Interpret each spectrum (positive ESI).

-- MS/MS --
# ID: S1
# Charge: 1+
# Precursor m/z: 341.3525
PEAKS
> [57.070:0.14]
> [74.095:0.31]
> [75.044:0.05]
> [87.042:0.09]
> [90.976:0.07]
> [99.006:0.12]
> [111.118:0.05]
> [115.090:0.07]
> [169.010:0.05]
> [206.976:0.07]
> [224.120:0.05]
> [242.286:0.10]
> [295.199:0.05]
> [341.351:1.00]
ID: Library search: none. No formula scored well. Retention 16.4 min.

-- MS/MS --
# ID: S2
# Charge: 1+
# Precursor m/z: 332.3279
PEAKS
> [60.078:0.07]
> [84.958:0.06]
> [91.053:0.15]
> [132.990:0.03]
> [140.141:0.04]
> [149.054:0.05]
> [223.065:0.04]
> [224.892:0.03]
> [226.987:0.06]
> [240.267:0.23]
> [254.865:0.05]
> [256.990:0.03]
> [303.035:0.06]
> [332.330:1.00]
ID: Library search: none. No formula scored well. Retention 16.2 min.

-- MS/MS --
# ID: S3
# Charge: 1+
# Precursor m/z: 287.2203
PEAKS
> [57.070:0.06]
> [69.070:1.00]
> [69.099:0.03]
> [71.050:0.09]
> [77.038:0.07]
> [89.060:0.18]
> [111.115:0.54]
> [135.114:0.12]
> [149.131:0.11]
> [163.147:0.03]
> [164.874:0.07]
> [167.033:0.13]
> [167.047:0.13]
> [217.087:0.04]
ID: Fragment formulas: 111.115 C8H15+, 69.070 C5H9+. [M+H]+ of C16H30O4; probably 2,2,4-Trimethyl-1,3-pentadienol diisobutyrate, CC(C)C(=O)OCC(C)(C)C(OC(=O)C(C)C)C(C)C or a near isomer. (p = 0.72). Retention 16.4 min.
Possible structures for C16H30O4 [M+H]+ (probability): 0.29 2,2,4-Trimethyl-1,3-pentadienol diisobutyrate, CC(C)C(=O)OCC(C)(C)C(OC(=O)C(C)C)C(C)C | 0.71 other

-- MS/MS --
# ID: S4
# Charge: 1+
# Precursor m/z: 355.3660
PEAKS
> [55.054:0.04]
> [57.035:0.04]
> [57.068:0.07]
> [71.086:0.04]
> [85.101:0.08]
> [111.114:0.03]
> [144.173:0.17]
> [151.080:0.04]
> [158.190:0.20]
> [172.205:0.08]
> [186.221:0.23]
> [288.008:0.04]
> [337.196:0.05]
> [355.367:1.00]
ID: Tentative composition C22H47N2O+. A better scan would help confirm this. (p = 0.72). Retention 16.3 min.

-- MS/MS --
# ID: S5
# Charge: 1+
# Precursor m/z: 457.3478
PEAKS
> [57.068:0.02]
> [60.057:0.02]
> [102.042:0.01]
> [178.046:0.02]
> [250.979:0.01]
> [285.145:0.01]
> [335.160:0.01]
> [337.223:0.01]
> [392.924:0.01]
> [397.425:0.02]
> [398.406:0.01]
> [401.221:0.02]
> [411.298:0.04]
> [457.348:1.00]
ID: Tentative composition C24H50NaO6+. Another ion of the same compound would help confirm this. Retention 16.3 min.

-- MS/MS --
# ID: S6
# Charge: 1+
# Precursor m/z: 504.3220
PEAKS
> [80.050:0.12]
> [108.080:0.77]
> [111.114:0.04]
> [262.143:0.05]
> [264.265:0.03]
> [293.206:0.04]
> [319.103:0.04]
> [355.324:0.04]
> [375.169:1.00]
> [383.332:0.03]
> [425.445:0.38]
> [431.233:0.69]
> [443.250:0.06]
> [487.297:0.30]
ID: Tentative composition C31H42N3O3+. (p = 0.57). Retention 16.3 min.

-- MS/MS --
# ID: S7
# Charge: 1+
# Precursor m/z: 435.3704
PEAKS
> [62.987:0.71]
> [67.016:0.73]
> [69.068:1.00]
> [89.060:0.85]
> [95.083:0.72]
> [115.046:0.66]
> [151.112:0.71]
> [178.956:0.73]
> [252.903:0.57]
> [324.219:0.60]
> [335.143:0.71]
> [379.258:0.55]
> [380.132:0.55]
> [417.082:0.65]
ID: Tentative composition C24H51O6+. Another ion of the same compound would help confirm this. Retention 16.5 min.

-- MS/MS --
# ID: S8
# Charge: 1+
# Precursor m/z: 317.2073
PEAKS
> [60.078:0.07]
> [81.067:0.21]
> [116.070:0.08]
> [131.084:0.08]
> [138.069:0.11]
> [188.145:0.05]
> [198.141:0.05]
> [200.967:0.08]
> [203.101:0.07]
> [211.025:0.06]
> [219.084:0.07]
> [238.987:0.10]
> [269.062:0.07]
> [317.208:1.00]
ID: Tentative composition C18H30NaO3+. Another ion of the same compound would help confirm this. Retention 16.4 min.

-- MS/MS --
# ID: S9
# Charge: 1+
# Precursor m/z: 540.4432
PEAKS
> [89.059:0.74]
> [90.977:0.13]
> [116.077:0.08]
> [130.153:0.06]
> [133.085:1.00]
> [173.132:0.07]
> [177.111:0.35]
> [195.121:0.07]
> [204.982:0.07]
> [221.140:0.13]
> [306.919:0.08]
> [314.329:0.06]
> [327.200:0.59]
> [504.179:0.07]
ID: Tentative composition C35H58NO3+. (p = 0.57). Retention 16.1 min.

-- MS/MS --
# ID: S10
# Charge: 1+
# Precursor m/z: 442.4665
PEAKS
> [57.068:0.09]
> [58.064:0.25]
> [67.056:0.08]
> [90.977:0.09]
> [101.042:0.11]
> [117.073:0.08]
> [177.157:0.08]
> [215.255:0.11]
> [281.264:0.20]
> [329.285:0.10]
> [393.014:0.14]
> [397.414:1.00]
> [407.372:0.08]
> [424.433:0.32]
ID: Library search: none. No formula scored well. Retention 16.2 min.

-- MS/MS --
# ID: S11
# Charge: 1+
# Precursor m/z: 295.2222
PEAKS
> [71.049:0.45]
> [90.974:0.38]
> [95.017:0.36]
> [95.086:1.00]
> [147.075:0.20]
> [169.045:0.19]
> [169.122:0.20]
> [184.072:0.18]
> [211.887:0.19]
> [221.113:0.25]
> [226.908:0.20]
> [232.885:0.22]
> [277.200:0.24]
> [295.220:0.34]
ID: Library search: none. No formula scored well. Retention 16.3 min.

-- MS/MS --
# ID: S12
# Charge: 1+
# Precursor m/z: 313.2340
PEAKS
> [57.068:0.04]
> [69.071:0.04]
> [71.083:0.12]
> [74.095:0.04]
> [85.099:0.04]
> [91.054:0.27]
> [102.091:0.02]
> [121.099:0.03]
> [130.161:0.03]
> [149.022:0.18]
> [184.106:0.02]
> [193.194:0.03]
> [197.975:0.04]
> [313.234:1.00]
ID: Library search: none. No formula scored well. Retention 16.4 min.

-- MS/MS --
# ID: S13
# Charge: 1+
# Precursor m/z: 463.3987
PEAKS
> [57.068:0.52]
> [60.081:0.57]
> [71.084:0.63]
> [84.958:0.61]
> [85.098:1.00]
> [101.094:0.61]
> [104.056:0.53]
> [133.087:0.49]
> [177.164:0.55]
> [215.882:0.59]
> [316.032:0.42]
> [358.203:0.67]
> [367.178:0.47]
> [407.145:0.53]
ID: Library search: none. No formula scored well. Retention 16.5 min.

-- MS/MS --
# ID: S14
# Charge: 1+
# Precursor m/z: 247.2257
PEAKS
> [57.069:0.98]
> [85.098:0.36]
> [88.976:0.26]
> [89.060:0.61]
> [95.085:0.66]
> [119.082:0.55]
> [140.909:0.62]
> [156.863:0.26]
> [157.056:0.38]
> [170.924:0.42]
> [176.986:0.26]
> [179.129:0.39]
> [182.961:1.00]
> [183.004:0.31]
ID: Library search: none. No formula scored well. Retention 16.4 min.

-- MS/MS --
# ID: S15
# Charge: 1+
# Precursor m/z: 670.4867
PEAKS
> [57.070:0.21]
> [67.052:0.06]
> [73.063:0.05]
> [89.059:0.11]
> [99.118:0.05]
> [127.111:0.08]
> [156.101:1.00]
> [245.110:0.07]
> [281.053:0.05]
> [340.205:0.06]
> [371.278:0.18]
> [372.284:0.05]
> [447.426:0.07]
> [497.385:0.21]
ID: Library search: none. No formula scored well. Retention 16.4 min.

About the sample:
MS platform: 6545 Q-TOF LC/MS
Study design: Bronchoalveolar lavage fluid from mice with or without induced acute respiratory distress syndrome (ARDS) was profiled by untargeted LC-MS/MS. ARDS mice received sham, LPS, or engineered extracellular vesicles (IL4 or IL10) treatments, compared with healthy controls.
Run type: blank
Dataset: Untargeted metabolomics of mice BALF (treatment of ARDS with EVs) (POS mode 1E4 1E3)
